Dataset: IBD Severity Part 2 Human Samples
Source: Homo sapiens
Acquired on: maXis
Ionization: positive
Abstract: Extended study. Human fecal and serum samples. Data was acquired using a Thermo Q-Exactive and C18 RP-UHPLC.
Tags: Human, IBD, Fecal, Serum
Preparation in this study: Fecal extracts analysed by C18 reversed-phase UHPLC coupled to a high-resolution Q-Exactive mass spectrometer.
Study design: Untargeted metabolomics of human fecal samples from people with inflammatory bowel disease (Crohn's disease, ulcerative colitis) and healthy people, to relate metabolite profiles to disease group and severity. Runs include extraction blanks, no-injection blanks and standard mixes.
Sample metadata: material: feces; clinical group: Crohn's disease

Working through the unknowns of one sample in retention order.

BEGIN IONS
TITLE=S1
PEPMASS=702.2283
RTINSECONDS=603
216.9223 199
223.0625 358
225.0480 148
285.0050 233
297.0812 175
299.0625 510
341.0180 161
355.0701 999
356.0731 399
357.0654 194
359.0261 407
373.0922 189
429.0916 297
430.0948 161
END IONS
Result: Reads as siloxane background ion. Confidence 0.95.

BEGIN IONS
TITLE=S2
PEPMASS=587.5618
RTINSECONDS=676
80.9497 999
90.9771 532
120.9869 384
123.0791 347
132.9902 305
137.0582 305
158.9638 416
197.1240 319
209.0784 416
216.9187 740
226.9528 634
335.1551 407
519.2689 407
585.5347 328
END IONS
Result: Reads as inorganic or metal-containing ion. This scan alone may not settle the call. Confidence 0.77.

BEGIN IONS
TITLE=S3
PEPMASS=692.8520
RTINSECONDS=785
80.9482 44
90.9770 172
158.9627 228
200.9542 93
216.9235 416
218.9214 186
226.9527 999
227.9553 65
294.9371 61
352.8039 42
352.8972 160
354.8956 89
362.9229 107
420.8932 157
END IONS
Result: Reads as inorganic or metal-containing ion. Confidence 0.80.

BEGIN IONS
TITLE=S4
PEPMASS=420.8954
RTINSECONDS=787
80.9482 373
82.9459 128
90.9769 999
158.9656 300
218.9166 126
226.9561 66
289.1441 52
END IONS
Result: Reads as inorganic or metal-containing ion. Confidence 0.80.

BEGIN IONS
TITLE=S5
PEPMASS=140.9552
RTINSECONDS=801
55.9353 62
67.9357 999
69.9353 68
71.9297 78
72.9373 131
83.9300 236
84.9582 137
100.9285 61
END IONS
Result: Reads as inorganic or metal-containing ion. Confidence 0.80.
